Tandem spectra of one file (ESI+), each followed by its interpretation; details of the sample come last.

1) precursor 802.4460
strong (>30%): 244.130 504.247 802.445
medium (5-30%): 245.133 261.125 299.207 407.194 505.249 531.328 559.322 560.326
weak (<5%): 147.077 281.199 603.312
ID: [M+H]+ of C38H59N9O10; a weak lead is CC(NC(=O)C(N)CCCCN)C(=O)NC(C(=O)N1CCCC1C(=O)NC(Cc1ccc(O)cc1)C(=O)N1CCCC1C(=O)NC(CCC(N)=O)C(=O)O)C(C)C or something close to it. Class: Carboxylic acids and derivatives. tR 170 s.
Peak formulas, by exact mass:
261.125 C14H17N2O3+
299.207 C14H27N4O3+
802.445 precursor
Candidates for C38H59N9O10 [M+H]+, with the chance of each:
CC(NC(=O)C(N)CCCCN)C(=O)NC(C(=O)N1CCCC1C(=O)NC(Cc1ccc(O)cc1)C(=O)N1CCCC1C(=O)NC(CCC(N)=O)C(=O)O)C(C)C: 52%
CC(N)C(=O)NC(CCCCN)C(=O)NC(C(=O)N1CCCC1C(=O)NC(Cc1ccc(O)cc1)C(=O)N1CCCC1C(=O)NC(CCC(N)=O)C(=O)O)C(C)C (in silico): 4%
something else: 44%

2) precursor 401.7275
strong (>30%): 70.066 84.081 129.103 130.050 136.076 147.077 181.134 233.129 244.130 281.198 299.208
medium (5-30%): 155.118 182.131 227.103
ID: Fragments with one fitting formula: 155.118 C8H15N2O+, 136.076 C8H10NO+, 130.050 C5H8NO3+, 129.103 C6H13N2O+, 84.081 C5H10N+. Commonly read as 136.076 (tyrosine immonium), 84.081 (lysine or pipecolate immonium), though other structures fit. tR 171 s.

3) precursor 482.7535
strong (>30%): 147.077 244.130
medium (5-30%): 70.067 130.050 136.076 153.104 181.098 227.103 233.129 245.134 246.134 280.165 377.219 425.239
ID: Fragments with one fitting formula: 136.076 C8H10NO+, 130.050 C5H8NO3+. tR 171 s.

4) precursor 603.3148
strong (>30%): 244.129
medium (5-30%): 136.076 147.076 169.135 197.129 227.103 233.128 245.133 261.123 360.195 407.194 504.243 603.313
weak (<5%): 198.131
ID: [M+H]+ of C29H42N6O8; probably CC(C)C(N)C(=O)N1CCCC1C(=O)NC(Cc1ccc(O)cc1)C(=O)N1CCCC1C(=O)NC(CCC(N)=O)C(=O)O or a near isomer. Class: Polypeptides. tR 178 s.
Peak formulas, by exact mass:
136.076 C8H10NO+
147.076 C5H11N2O3+
197.129 C10H17N2O2+
233.128 C13H17N2O2+
244.129 C10H18N3O4+
261.123 C14H17N2O3+
360.195 C24H26NO2+
407.194 C19H27N4O6+
504.243 C24H34N5O7+
603.313 precursor
Candidates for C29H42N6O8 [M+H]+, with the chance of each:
CC(C)C(N)C(=O)N1CCCC1C(=O)NC(Cc1ccc(O)cc1)C(=O)N1CCCC1C(=O)NC(CCC(N)=O)C(=O)O: 78%
something else: 22%

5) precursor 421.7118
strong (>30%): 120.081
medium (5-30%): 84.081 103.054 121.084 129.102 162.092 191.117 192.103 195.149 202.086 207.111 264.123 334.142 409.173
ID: Fragments with one fitting formula: 120.081 C8H10N+, 103.054 C8H7+, 84.081 C5H10N+. Commonly read as 120.081 (phenylalanine immonium), though other structures fit. tR 186 s.

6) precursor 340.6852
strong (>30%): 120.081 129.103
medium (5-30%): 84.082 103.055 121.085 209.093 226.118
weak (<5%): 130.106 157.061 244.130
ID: Fragments with one fitting formula: 129.103 C6H13N2O+, 120.081 C8H10N+, 103.055 C8H7+, 84.082 C5H10N+. Commonly read as 120.081 (phenylalanine immonium), though other structures fit. tR 187 s.

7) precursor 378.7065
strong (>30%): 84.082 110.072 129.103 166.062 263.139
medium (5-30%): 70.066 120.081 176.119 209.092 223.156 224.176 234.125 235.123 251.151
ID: Fragments with one fitting formula: 129.103 C6H13N2O+, 120.081 C8H10N+, 84.082 C5H10N+. Commonly read as 84.082 (lysine or pipecolate immonium), though other structures fit. tR 192 s.

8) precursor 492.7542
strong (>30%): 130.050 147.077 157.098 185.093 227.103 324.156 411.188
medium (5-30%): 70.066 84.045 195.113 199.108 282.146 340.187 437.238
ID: Fragments with one fitting formula: 130.050 C5H8NO3+, 84.045 C4H6NO+, 70.066 C4H8N+. Commonly read as 84.045 (glutamate or glutamine fragment), though other structures fit. tR 199 s.

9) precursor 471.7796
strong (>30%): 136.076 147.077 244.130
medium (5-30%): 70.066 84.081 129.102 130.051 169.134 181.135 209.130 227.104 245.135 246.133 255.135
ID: Fragments with one fitting formula: 169.134 C9H17N2O+, 136.076 C8H10NO+, 130.051 C5H8NO3+, 129.102 C6H13N2O+, 84.081 C5H10N+. Commonly read as 136.076 (tyrosine immonium), though other structures fit. tR 201 s.

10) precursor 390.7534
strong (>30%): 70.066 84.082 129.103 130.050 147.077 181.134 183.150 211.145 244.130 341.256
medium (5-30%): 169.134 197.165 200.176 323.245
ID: Fragments with one fitting formula: 169.134 C9H17N2O+, 130.050 C5H8NO3+, 129.103 C6H13N2O+, 84.082 C5H10N+. Commonly read as 84.082 (lysine or pipecolate immonium), though other structures fit. tR 203 s.

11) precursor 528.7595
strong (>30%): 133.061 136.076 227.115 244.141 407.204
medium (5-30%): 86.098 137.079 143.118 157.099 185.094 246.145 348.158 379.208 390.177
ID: Fragments with one fitting formula: 143.118 C7H15N2O+, 136.076 C8H10NO+. Commonly read as 136.076 (tyrosine immonium), though other structures fit. tR 204 s.

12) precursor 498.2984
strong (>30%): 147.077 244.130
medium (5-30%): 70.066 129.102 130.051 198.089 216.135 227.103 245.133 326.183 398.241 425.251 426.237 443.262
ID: Fragments with one fitting formula: 130.051 C5H8NO3+, 129.102 C6H13N2O+. tR 207 s.

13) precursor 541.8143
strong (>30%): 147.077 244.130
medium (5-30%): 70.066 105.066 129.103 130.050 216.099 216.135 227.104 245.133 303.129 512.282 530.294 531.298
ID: Fragments with one fitting formula: 130.050 C5H8NO3+, 129.103 C6H13N2O+. tR 209 s.

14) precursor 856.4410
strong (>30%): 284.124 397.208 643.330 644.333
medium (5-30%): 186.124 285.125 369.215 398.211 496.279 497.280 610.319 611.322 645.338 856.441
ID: C37H62N9O14+; most likely C37H61N9O14 as [M+H]+. No structure assigned. Class: Carboxylic acids and derivatives. tR 214 s.
Peak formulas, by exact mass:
186.124 C8H16N3O2+
856.441 precursor
Candidates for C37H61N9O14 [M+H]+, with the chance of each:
CCC(C)C(NC(=O)C(CCC(=O)O)NC(=O)CNC(=O)C1CCCN1C(=O)C(NC(=O)C(N)CC(N)=O)C(C)C)C(=O)NC(C(=O)NC(CCC(=O)O)C(=O)O)C(C)C (in silico): 7%
CC(C)CC(NC(=O)C(CCC(=O)O)NC(=O)CNC(=O)C1CCCN1C(=O)C(NC(=O)C(N)CC(N)=O)C(C)C)C(=O)NC(C(=O)NC(CCC(=O)O)C(=O)O)C(C)C (in silico): 4%
something else: 89%

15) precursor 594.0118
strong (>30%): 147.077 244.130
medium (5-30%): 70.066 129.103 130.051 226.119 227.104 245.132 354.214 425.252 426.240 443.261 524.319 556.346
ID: Fragments with one fitting formula: 130.051 C5H8NO3+, 129.103 C6H13N2O+. tR 218 s.

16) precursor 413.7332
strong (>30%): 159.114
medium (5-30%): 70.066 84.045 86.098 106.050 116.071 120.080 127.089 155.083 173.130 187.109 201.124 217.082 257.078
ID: Fragments with one fitting formula: 116.071 C5H10NO2+, 106.050 C3H8NO3+, 84.045 C4H6NO+. Commonly read as 84.045 (glutamate or glutamine fragment), though other structures fit. tR 219 s.

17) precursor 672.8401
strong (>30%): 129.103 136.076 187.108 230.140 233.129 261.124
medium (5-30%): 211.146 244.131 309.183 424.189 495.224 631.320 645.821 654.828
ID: Losses from the precursor: H2O to 654.828. Fragments with one fitting formula: 136.076 C8H10NO+, 129.103 C6H13N2O+. Commonly read as 136.076 (tyrosine immonium), though other structures fit. tR 220 s.

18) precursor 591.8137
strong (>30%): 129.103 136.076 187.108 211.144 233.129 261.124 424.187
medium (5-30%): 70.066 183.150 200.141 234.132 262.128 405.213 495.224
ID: Fragments with one fitting formula: 136.076 C8H10NO+, 129.103 C6H13N2O+. Commonly read as 136.076 (tyrosine immonium), though other structures fit. tR 222 s.

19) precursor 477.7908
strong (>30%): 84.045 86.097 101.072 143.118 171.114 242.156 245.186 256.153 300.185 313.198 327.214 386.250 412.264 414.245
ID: Fragments with one fitting formula: 143.118 C7H15N2O+, 101.072 C4H9N2O+, 86.097 C5H12N+, 84.045 C4H6NO+. Commonly read as 86.097 (leucine or isoleucine immonium), 84.045 (glutamate or glutamine fragment), though other structures fit. tR 223 s.

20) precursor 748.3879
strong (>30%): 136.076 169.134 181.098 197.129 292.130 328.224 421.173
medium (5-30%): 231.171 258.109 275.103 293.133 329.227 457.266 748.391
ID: [M+H]+ of C35H53N7O11; a weak lead is CC(C)CC(NC(=O)C(NC(=O)C1CCCN1C(=O)C(CCC(=O)O)NC(=O)C(CCC(N)=O)NC(=O)C(N)Cc1ccc(O)cc1)C(C)C)C(=O)O or something close to it. Class: Carboxylic acids and derivatives. tR 226 s.
Peak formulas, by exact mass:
136.076 C8H10NO+
169.134 C9H17N2O+
181.098 C9H13N2O2+
197.129 C10H17N2O2+
231.171 C11H23N2O3+
421.173 C19H25N4O7+
748.391 precursor
Candidates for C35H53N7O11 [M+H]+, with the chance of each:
CC(C)CC(NC(=O)C(NC(=O)C1CCCN1C(=O)C(CCC(=O)O)NC(=O)C(CCC(N)=O)NC(=O)C(N)Cc1ccc(O)cc1)C(C)C)C(=O)O: 52%
something else: 48%

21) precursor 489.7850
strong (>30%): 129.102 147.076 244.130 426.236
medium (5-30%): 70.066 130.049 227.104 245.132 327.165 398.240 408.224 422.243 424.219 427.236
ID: Fragments with one fitting formula: 130.049 C5H8NO3+, 129.102 C6H13N2O+, 70.066 C4H8N+. tR 226 s.

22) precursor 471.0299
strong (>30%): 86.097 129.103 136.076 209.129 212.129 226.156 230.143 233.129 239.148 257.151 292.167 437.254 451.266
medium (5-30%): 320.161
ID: Fragments with one fitting formula: 136.076 C8H10NO+, 129.103 C6H13N2O+, 86.097 C5H12N+. Commonly read as 136.076 (tyrosine immonium), 86.097 (leucine or isoleucine immonium), though other structures fit. tR 234 s.

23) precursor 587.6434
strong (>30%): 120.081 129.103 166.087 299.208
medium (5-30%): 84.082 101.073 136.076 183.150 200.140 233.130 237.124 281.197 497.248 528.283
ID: Fragments with one fitting formula: 166.087 C9H12NO2+, 136.076 C8H10NO+, 129.103 C6H13N2O+, 120.081 C8H10N+. Commonly read as 136.076 (tyrosine immonium), 120.081 (phenylalanine immonium), though other structures fit. tR 236 s.

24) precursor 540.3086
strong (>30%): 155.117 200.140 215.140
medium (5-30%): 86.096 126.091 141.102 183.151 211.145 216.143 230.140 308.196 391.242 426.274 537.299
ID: Fragments with one fitting formula: 86.096 C5H12N+. tR 241 s.

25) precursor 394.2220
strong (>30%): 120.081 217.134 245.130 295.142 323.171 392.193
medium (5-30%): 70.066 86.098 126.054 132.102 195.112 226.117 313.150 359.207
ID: Fragments with one fitting formula: 132.102 C6H14NO2+, 120.081 C8H10N+, 70.066 C4H8N+. Commonly read as 120.081 (phenylalanine immonium), 70.066 (proline immonium), though other structures fit. tR 246 s.

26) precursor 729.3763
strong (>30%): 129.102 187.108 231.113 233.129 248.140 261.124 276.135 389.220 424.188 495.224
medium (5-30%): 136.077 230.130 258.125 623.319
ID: Fragments with one fitting formula: 136.077 C8H10NO+, 129.102 C6H13N2O+. Commonly read as 136.077 (tyrosine immonium), though other structures fit. tR 247 s.

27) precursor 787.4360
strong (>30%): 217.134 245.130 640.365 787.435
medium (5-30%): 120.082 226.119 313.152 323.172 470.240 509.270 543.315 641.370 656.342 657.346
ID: [M+H]+ of C38H58N8O10; a weak lead is CC(C)CC(NC(=O)C(NC(=O)C(CO)NC(=O)C(CCC(N)=O)NC(=O)C1CCCN1C(=O)C1CCCN1C(=O)C(N)Cc1ccccc1)C(C)C)C(=O)O or something close to it. Class: Polypeptides. tR 254 s.
Peak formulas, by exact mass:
217.134 C13H17N2O+
226.119 C10H16N3O3+
245.130 C14H17N2O2+
640.365 C29H50N7O9+
787.435 precursor
Candidates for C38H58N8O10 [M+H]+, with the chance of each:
CC(C)CC(NC(=O)C(NC(=O)C(CO)NC(=O)C(CCC(N)=O)NC(=O)C1CCCN1C(=O)C1CCCN1C(=O)C(N)Cc1ccccc1)C(C)C)C(=O)O: 56%
something else: 44%

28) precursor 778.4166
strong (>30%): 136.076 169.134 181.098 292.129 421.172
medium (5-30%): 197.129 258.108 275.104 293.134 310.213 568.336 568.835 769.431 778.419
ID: [M+H]+ of C40H55N7O9; a weak lead is CCC(C)C(N)C(=O)NC(C(=O)NC(Cc1ccc(O)cc1)C(=O)N1CCCC1C(=O)NC(Cc1c[nH]c2ccccc12)C(=O)NC(C(=O)O)C(C)O)C(C)C or something close to it. Class: Polypeptides. A better scan would help confirm this. tR 257 s.
Peak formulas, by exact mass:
136.076 C8H10NO+
169.134 C9H17N2O+
181.098 C9H13N2O2+
197.129 C10H17N2O2+
310.213 C16H28N3O3+
778.419 precursor
Candidates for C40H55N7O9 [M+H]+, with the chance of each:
CCC(C)C(N)C(=O)NC(C(=O)NC(Cc1ccc(O)cc1)C(=O)N1CCCC1C(=O)NC(Cc1c[nH]c2ccccc12)C(=O)NC(C(=O)O)C(C)O)C(C)C: 19%
something else: 81%

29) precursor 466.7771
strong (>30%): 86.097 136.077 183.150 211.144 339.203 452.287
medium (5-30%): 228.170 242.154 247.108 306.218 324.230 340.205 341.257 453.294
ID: Fragments with one fitting formula: 136.077 C8H10NO+, 86.097 C5H12N+. Commonly read as 136.077 (tyrosine immonium), 86.097 (leucine or isoleucine immonium), though other structures fit. tR 257 s.

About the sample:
Source given for the study: food metagenome
Acquired on: maXis
Method: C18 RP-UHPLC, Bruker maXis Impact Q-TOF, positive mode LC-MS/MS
Extract: ethanol
Material: food and beverage
Project: Global Foodomics dataset 3500
Repository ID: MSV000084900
